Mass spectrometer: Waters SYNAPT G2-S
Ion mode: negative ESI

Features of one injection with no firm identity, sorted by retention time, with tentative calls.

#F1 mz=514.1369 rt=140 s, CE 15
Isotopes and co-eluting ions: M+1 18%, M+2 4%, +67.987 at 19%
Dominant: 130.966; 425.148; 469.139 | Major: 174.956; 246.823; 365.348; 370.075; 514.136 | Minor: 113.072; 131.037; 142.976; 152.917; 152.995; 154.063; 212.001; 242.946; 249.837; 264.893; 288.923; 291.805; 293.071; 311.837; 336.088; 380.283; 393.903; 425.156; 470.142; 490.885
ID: Ranked ion formulas (unconfirmed): C17H30N3O11P2- (score 0.44, explains 66%).

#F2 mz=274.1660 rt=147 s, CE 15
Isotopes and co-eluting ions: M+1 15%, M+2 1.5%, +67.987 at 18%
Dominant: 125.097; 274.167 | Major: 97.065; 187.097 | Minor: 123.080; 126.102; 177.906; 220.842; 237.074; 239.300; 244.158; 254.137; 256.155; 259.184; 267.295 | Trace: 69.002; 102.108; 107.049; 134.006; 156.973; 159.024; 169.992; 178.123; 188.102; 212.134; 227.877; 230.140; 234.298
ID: Peaks explained: 125.097 C8H13O-, 97.065 C6H9O-. Best ion formula, uncertain: C13H24NO5-.
Ranked candidates for C13H25NO5 [M-H]-: 14% 9-[2-(2-aminoethoxy)ethoxy]-9-oxononanoic acid, NCCOCCOC(=O)CCCCCCCC(=O)O; 4% O=C(O)CCCCCCCC(=O)N(CCO)CCO (in silico); 82% something else

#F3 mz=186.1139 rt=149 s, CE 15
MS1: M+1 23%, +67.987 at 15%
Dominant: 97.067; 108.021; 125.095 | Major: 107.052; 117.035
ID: Likely formula C9H17NO3 ([M-H]-, ion C9H16NO3-). Some main peaks are unassigned, so the spectrum may be mixed.

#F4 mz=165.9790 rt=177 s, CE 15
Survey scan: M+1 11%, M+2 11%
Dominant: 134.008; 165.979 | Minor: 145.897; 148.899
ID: Tentatively 2-Mercaptobenzothiazole, Sc1nc2ccccc2s1 (C7H5NS2, [M-H]-).
Ranked candidates for C7H5NS2 [M-H]-: 51% 2-Mercaptobenzothiazole, Sc1nc2ccccc2s1; 49% something else

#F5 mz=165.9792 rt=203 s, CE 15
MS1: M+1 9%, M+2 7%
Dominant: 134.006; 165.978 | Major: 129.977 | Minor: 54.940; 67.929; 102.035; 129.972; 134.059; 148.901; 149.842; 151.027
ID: Composition C7H4NS2-; not identified further.

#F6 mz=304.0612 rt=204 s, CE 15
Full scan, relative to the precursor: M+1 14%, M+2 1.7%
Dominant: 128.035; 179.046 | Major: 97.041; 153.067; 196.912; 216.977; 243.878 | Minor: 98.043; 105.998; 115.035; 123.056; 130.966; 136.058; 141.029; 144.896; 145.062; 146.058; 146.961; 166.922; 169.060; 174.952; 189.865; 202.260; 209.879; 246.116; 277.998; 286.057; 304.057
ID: Ranked ion formulas (unconfirmed): C10H14N3O6S- (score 0.36, explains 42%).

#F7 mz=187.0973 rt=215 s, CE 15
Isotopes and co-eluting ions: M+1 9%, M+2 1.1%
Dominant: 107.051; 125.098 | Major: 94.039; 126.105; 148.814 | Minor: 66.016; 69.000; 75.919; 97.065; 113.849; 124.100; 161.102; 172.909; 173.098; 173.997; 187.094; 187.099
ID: Likely Azelaic acid, O=C(O)CCCCCCCC(=O)O (C9H16O4, [M-H]-). Likely class: Fatty Acyls. This scan alone may not settle the call.
Ranked candidates for C9H16O4 [M-H]-: 85% Azelaic acid, O=C(O)CCCCCCCC(=O)O; 15% something else

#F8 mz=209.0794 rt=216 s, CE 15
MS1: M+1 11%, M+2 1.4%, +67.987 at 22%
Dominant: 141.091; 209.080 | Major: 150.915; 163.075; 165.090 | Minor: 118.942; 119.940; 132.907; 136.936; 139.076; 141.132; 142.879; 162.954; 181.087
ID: Mass differences fit CO2 to 165.090, CH2O2 to 163.075. Best ion formula, uncertain: C9H14NaO4-. Another ion of the same compound would help confirm this.

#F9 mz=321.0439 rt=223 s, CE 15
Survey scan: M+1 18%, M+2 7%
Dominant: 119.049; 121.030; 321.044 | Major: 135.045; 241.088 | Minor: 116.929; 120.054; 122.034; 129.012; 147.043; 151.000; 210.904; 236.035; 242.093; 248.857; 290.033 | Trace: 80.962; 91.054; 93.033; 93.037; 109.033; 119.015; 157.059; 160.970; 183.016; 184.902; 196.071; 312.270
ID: Composition C15H13O6S-; not identified further. This scan alone may not settle the call.

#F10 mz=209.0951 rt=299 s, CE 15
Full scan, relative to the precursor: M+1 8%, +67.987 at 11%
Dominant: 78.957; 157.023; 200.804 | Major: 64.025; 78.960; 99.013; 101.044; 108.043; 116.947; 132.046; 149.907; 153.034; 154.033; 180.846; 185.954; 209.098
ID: Likely formula C8H19O4P ([M-H]-, ion C8H18O4P-). Some main peaks are unassigned, so the spectrum may be mixed.

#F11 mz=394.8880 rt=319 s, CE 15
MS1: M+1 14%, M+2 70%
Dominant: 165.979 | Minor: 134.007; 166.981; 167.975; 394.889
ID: Likely inorganic or metal-containing ion.

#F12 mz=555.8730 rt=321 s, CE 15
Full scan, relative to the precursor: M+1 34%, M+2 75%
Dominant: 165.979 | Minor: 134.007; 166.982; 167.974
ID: Likely inorganic or metal-containing ion.

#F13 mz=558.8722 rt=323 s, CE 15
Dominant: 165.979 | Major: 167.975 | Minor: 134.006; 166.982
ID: Likely inorganic or metal-containing ion.

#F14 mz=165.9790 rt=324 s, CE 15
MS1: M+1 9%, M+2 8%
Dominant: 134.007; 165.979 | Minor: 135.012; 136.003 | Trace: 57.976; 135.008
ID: Ranked ion formulas (unconfirmed): C7H4NS2- (score 0.88, explains 38%). The first would be C7H5NS2 as [M-H]-. Assuming C7H4NS2-: fragment formulas: 134.007 C7H4NS-, 57.976 CNS-.

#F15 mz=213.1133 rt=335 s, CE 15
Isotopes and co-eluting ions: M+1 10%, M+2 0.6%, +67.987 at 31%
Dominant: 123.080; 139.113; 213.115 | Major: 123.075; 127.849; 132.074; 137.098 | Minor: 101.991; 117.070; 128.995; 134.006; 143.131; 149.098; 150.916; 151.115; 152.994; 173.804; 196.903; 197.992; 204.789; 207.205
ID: Mass differences fit C2H2O3 to 139.113.
